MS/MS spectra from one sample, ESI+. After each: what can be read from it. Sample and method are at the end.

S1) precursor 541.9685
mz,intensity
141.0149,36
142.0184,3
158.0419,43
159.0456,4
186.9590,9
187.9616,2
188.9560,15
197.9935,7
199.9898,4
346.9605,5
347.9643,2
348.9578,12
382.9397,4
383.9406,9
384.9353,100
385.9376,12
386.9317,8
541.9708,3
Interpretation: Likely inorganic or metal-containing ion. (p = 0.80). Elutes at 259 s.

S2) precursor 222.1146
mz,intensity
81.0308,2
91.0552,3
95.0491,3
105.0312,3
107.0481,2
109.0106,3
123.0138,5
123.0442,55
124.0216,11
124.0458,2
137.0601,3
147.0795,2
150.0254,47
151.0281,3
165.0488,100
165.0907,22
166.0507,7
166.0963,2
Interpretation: The ion is C12H16NO3+. Much of the strong signal is not assigned to this ion. Elutes at 349 s.

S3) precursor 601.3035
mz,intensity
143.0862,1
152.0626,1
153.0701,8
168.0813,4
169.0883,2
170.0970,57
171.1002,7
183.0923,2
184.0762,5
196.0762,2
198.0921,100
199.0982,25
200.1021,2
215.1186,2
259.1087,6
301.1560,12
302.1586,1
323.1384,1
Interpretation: [2M+H]+ of C17H20N2O3; best candidate, uncertain: Bifenazate, COc1ccc(-c2ccccc2)cc1NNC(=O)OC(C)C. Another ion of the same compound would help confirm this. (p = 0.61). Elutes at 217 s.
Peaks:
301.1560 C17H21N2O3+
259.1087 C14H15N2O3+
198.0921 C13H12NO+
184.0762 C12H10NO+
170.0970 C12H12N+
168.0813 C12H10N+
153.0701 C12H9+

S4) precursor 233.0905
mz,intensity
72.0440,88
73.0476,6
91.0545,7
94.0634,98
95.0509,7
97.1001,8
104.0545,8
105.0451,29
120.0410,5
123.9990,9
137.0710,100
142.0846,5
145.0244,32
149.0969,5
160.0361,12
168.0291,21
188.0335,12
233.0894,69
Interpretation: Low-mass fragments fit 137.0710 C7H9N2O+, 105.0451 C6H5N2+, 91.0545 C7H7+, 72.0440 C3H6NO+. No formula scored well. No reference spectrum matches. Elutes at 258 s.

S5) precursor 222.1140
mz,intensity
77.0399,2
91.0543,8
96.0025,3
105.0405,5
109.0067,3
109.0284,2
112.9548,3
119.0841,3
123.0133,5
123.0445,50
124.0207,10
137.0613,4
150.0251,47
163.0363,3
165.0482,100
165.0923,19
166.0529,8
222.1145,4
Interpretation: The ion is C12H16NO3+. Much of the strong signal is not assigned to this ion. Elutes at 295 s.

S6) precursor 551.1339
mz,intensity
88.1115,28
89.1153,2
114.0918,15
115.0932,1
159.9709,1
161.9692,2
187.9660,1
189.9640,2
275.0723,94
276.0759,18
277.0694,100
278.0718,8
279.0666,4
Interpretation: Low-mass fragments fit 114.0918 C6H12NO+. Ranked ion formulas (unconfirmed): C24H27N2O11S+ 0.10. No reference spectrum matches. Elutes at 227 s.

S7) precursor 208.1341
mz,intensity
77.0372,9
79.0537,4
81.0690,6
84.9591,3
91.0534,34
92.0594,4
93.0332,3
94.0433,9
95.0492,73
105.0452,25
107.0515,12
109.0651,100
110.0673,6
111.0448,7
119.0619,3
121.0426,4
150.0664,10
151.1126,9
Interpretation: Low-mass fragments fit 151.1126 C10H15O+, 111.0448 C6H7O2+, 109.0651 C7H9O+, 95.0492 C6H7O+. No formula scored well. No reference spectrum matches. Elutes at 249 s.

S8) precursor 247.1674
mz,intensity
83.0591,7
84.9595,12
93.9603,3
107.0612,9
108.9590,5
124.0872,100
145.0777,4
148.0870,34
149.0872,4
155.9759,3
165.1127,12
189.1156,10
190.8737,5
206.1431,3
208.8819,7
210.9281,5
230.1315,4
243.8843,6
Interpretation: Ion formula probably C12H19N6+. The call may need more than this one scan. (p = 0.77). Elutes at 471 s.
Peaks:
148.0870 C8H10N3+ loss of C4H9N3
124.0872 C6H10N3+
107.0612 C6H7N2+

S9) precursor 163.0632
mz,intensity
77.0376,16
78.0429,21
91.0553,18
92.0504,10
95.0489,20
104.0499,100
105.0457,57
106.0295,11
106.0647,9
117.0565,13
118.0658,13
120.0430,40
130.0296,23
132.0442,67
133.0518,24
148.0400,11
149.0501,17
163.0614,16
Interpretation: Neutral losses: CH2O to 133.0518, CH2O2 to 117.0565. Low-mass fragments fit 118.0658 C8H8N+, 104.0499 C7H6N+, 92.0504 C6H6N+. No formula scored well. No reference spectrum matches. Elutes at 231 s.

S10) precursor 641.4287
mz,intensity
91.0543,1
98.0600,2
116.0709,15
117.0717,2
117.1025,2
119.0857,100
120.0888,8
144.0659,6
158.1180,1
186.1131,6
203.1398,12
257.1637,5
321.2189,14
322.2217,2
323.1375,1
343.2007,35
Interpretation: [2M+H]+ of C18H28N2O3; best candidate, uncertain: iprovalicarb, Cc1ccc(C(C)NC(=O)C(NC(=O)OC(C)C)C(C)C)cc1. Another ion of the same compound would help confirm this. (p = 0.58). Elutes at 211 s.
Peaks:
343.2007 C17H29NO6+•
321.2189 C18H29N2O3+
203.1398 C9H19N2O3+
186.1131 C9H16NO3+
144.0659 C6H10NO3+
119.0857 C9H11+
116.0709 C5H10NO2+

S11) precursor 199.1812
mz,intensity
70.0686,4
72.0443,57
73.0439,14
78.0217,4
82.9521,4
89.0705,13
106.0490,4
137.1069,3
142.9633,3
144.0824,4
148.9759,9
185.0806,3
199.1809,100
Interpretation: [M+H]+ of C11H22N2O; best candidate, uncertain: Cycluron, CN(C)C(=O)NC1CCCCCCC1. Likely class: Organic carbonic acids and derivatives. (p = 0.70). Elutes at 392 s.
Peaks:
199.1809 C11H23N2O+ precursor
137.1069 C8H13N2+ loss of C3H10O
89.0705 C3H9N2O+
72.0443 C3H6NO+
Structure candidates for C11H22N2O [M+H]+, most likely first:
Cycluron, CN(C)C(=O)NC1CCCCCCC1 70%
not listed 30%

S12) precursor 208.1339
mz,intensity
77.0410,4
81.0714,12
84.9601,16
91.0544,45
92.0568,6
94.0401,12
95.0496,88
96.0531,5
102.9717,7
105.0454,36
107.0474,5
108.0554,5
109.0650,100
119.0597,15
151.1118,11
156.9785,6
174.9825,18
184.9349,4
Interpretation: Low-mass fragments fit 151.1118 C10H15O+, 109.0650 C7H9O+, 95.0496 C6H7O+, 91.0544 C7H7+. Possible markers: 91.0544 (benzyl or tropylium). Ranked ion formulas (unconfirmed): C12H18NO2+ 0.30. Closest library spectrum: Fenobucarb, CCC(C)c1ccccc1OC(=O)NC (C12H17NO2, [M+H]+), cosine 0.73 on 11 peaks; too weak to name it. Elutes at 485 s.

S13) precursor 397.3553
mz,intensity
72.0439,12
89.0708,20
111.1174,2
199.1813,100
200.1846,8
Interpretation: Possibly a dimer of the ion at 199.1813. Low-mass fragments fit 89.0708 C3H9N2O+. Ranked ion formulas (unconfirmed): C22H45N4O2+ 0.42. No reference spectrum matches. Elutes at 184 s.

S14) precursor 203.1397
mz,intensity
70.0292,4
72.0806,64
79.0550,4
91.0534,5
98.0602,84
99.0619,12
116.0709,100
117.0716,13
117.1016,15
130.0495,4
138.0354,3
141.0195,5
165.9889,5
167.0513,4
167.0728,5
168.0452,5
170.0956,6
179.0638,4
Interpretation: Ion C9H19N2O3+, likely [M+H]+ of C9H18N2O3; structure open. Likely class: Carboxylic acids and derivatives. (p = 0.73). Elutes at 211 s.
Peaks:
117.1016 C5H13N2O+ loss of C4H6O2
116.0709 C5H10NO2+ loss of C4H9NO
98.0602 C5H8NO+
72.0806 C4H10N+
70.0292 C3H4NO+

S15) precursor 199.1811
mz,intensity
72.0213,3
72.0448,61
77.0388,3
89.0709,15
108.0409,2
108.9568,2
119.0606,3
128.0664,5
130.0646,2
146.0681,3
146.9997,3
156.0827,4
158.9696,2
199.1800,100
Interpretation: [M+H]+ of C11H22N2O; best candidate, uncertain: Cycluron, CN(C)C(=O)NC1CCCCCCC1. Likely class: Organic carbonic acids and derivatives. (p = 0.70). Elutes at 261 s.
Peaks:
199.1800 C11H23N2O+ precursor
89.0709 C3H9N2O+
77.0388 C6H5+
72.0448 C3H6NO+
Structure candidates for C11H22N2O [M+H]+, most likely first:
Cycluron, CN(C)C(=O)NC1CCCCCCC1 70%
not listed 30%

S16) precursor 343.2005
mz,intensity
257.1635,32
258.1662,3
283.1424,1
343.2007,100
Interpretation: [M+Na]+ of C18H28N2O3, probably iprovalicarb, Cc1ccc(C(C)NC(=O)C(NC(=O)OC(C)C)C(C)C)cc1. Likely class: Carboxylic acids and derivatives. (p = 0.85). Elutes at 200 s.
Peaks:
343.2007 C18H28N2NaO3+ precursor
257.1635 C14H22N2NaO+ loss of C4H6O2
Structure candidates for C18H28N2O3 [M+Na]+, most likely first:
iprovalicarb, Cc1ccc(C(C)NC(=O)C(NC(=O)OC(C)C)C(C)C)cc1 85%
not listed 15%

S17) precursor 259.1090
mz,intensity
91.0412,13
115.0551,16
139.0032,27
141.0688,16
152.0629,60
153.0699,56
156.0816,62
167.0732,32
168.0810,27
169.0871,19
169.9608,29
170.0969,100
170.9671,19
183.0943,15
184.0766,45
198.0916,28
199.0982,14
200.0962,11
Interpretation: Neutral losses: C2H5NO2 to 184.0766. Ranked ion formulas (unconfirmed): C14H15N2O3+ 0.80. If right, neutral C14H14N2O3, [M+H]+. If C14H15N2O3+: assigned ions: 198.0916 C13H12NO+, 184.0766 C12H10NO+, 170.0969 C12H12N+, 168.0810 C12H10N+, 156.0816 C11H10N+, 153.0699 C12H9+, 115.0551 C9H7+. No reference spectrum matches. Elutes at 220 s.

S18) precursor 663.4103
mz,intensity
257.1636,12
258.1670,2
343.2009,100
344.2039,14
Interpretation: [2M+Na]+ of C18H28N2O3, probably iprovalicarb, Cc1ccc(C(C)NC(=O)C(NC(=O)OC(C)C)C(C)C)cc1. Another ion of the same compound would help confirm this. (p = 0.75). Elutes at 210 s.
Peaks:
343.2009 C18H28N2NaO3+
257.1636 C14H22N2NaO+

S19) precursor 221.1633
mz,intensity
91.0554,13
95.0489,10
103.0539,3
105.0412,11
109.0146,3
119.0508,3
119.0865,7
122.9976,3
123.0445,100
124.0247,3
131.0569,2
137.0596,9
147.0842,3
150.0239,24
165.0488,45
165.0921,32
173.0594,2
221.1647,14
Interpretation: The ion is C11H22N2NaO+. Another ion of the same compound would help confirm this. Much of the strong signal is not assigned to this ion. Elutes at 185 s.

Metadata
Acquired on: maXis
This injection: method: LC-MS/MS, qTOF maXis II HD; run type: standard; material: pesticide standard mix 3
Project: Pesticide standards on the qTOF Maxis II HD in positive and negative ionisation mode. Collected for the EU project 3D-Plant2Cells
